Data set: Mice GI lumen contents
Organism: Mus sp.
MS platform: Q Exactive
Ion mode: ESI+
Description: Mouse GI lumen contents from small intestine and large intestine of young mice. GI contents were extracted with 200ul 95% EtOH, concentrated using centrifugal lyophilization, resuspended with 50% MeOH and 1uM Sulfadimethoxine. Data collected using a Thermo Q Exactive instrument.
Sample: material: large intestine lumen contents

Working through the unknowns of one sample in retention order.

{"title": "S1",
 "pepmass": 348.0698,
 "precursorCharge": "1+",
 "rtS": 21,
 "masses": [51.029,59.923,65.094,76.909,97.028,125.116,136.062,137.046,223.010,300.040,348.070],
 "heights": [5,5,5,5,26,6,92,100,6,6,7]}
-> Likely adenosine 5'-monophosphate, Nc1ncnc2c1ncn2C1OC(COP(=O)(O)O)C(O)C1O (C10H14N5O7P, [M+H]+). Class: Purine nucleotides. Estimated probability 0.72.
Peaks:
- 348.070: C10H15N5O7P+ precursor
- 137.046: C5H5N4O+
- 136.062: C5H6N5+ protonated adenine
- 97.028: C5H5O2+
Chance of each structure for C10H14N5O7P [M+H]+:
- adenosine 5'-monophosphate, Nc1ncnc2c1ncn2C1OC(COP(=O)(O)O)C(O)C1O (0.72)
- 2'-Adenylic acid, Nc1ncnc2c1ncn2C1OC(CO)C(O)C1OP(=O)(O)O (0.04)
- 3'-AMP, Nc1ncnc2c1ncn2C1OC(CO)C(OP(=O)(O)O)C1O (0.03)
- something else (0.21)

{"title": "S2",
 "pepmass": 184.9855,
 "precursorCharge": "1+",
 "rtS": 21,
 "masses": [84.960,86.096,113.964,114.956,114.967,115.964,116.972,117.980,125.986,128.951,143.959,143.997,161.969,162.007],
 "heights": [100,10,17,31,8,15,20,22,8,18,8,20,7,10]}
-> Reads as inorganic or metal-containing ion. Estimated probability 0.80.

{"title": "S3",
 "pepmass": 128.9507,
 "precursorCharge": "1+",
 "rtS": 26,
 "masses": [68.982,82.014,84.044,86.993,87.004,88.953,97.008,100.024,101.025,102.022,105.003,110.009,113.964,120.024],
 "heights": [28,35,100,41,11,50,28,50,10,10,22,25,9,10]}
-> Not annotated.

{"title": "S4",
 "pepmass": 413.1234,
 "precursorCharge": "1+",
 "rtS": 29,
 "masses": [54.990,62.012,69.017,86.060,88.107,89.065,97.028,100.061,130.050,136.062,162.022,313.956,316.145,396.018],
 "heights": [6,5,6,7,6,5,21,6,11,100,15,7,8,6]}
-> Ion C15H21N6O6S+, likely [M+H]+ of C15H20N6O6S; structure open. Class: 5'-deoxyribonucleosides. This scan alone may not settle the call. Estimated probability 0.93.
Peaks:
- 162.022: C5H8NO3S+
- 136.062: C5H6N5+
- 130.050: C5H8NO3+
- 97.028: C5H5O2+
- 86.060: C4H8NO+
Chance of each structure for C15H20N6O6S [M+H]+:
- CC(=O)NC(CSCC1OC(n2cnc3c(N)ncnc32)C(O)C1O)C(=O)O (in silico) (0.19)
- something else (0.81)

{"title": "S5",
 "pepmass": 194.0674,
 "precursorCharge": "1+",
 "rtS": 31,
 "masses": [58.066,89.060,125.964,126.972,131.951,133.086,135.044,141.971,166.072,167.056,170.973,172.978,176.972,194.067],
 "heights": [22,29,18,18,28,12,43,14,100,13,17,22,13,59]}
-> Best ion formula, uncertain: C7H8N5O2+. The call may need more than this one scan.

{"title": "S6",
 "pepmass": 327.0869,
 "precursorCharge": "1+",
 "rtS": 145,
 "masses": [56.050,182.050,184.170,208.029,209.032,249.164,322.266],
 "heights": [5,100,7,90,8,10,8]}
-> [M+H]+ of C11H14N6O4S; best candidate, uncertain: CSc1nc(NC(=O)NC(C(=O)O)C(C)O)c2[nH]cnc2n1. Estimated probability 0.55.
Peaks:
- 208.029: C7H6N5OS+
- 182.050: C6H8N5S+
- 56.050: C3H6N+
Chance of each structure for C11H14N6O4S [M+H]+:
- CSc1nc(NC(=O)NC(C(=O)O)C(C)O)c2[nH]cnc2n1 (0.55)
- something else (0.45)

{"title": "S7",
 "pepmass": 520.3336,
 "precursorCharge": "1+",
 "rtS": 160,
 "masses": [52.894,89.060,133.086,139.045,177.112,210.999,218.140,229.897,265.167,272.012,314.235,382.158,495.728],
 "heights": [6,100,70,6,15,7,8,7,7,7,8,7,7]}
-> Likely undecaethylene glycol, OCCOCCOCCOCCOCCOCCOCCOCCOCCOCCOCCO (C22H46O12, [M+NH4]+). Estimated probability 0.86.
Peaks:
- 177.112: C8H17O4+ from *CCOCCOCCOCCO
- 133.086: C6H13O3+ from *CCOCCOCCO
- 89.060: C4H9O2+ from *CCOCCO
Chance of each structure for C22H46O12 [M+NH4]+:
- undecaethylene glycol, OCCOCCOCCOCCOCCOCCOCCOCCOCCOCCOCCO (0.86)
- something else (0.14)

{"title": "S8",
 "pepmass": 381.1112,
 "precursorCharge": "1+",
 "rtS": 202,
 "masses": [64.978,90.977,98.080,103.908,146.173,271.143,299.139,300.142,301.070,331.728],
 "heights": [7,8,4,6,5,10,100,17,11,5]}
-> Candidate ion formulas, none certain: C17H21N2O6S+, score 0.22.

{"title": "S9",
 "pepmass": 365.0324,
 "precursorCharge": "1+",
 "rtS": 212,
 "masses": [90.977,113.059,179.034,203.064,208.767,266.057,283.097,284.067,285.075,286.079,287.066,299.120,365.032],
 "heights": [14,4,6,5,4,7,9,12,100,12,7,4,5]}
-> Ion C16H13O8S+, likely [M+H]+ of C16H12O8S; structure open. Estimated probability 0.74.
Peaks:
- 365.032: C16H13O8S+ precursor
- 285.075: C16H13O5+
- 284.067: C16H12O5+•
- 179.034: C9H7O4+

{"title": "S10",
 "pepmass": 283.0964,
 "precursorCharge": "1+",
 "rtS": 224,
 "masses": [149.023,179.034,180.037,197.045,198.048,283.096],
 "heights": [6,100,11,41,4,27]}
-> Ion C17H15O4+, likely [M+H]+ of C17H14O4; structure open. Estimated probability 0.88.
Peaks:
- 283.096: C17H15O4+ precursor
- 179.034: C9H7O4+
- 149.023: C8H5O3+

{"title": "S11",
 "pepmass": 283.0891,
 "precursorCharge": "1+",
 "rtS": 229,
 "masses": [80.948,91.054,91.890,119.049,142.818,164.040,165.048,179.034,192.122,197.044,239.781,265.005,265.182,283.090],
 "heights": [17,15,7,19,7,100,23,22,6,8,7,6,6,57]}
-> Candidate ion formulas, none certain: C16H15N2OS+, score 0.52. If right, neutral C16H14N2OS, [M+H]+. Under C16H15N2OS+: assigned ions: 165.048 C8H9N2S+, 119.049 C8H7O+, 91.054 C7H7+.

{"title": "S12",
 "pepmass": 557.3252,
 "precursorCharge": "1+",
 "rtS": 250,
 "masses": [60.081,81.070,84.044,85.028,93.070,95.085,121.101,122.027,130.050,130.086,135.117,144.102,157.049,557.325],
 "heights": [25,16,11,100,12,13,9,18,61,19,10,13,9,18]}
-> Candidate ion formulas, none certain: C28H49N2O7S+, score 0.19. Fragments with one fitting formula: 144.102 C7H14NO2+, 135.117 C10H15+, 130.086 C6H12NO2+, 130.050 C5H8NO3+, 121.101 C9H13+, 95.085 C7H11+, 93.070 C7H9+, 85.028 C4H5O2+, 84.044 C4H6NO+, 81.070 C6H9+, 60.081 C3H10N+. Possible markers: 85.028 (the acylcarnitine marker).

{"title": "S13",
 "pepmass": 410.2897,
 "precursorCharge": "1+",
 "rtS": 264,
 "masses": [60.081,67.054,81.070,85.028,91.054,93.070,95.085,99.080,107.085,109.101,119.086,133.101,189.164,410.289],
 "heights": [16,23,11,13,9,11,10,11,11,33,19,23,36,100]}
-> Ion C23H40NO5+, likely [M+H]+ of C23H39NO5; structure open. Estimated probability 0.80.
Peaks:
- 410.289: C23H40NO5+ precursor
- 189.164: C14H21+
- 133.101: C10H13+
- 119.086: C9H11+
- 109.101: C8H13+
- 107.085: C8H11+
- 99.080: C6H11O+
- 95.085: C7H11+
- 93.070: C7H9+
- 91.054: C7H7+
- 85.028: C4H5O2+
- 81.070: C6H9+
- 67.054: C5H7+
- 60.081: C3H10N+

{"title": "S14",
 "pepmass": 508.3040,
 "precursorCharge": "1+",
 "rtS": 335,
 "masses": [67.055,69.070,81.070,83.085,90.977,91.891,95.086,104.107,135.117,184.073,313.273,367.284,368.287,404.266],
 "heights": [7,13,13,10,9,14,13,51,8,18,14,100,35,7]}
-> Best ion formula, uncertain: C24H47NO8P+. Class: Glycerophospholipids. Estimated probability 0.88.
Peaks:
- 367.284: C22H39O4+
- 313.273: C19H37O3+
- 184.073: C5H15NO4P+
- 135.117: C10H15+
- 104.107: C5H14NO+
- 95.086: C7H11+
- 83.085: C6H11+
- 81.070: C6H9+
- 69.070: C5H9+
- 67.055: C5H7+

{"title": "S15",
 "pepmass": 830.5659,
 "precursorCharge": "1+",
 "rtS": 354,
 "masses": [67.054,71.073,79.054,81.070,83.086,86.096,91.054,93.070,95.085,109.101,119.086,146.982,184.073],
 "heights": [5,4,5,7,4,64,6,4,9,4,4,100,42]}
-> Likely the lipid PC 38:5 (C46H82NO8P, [M+Na]+). Estimated probability 0.80.
Peaks:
- 146.982: C2H5NaO4P+
- 119.086: C9H11+
- 109.101: C8H13+
- 95.085: C7H11+
- 93.070: C7H9+
- 91.054: C7H7+
- 86.096: C5H12N+
- 83.086: C6H11+
- 81.070: C6H9+
- 79.054: C6H7+
- 67.054: C5H7+
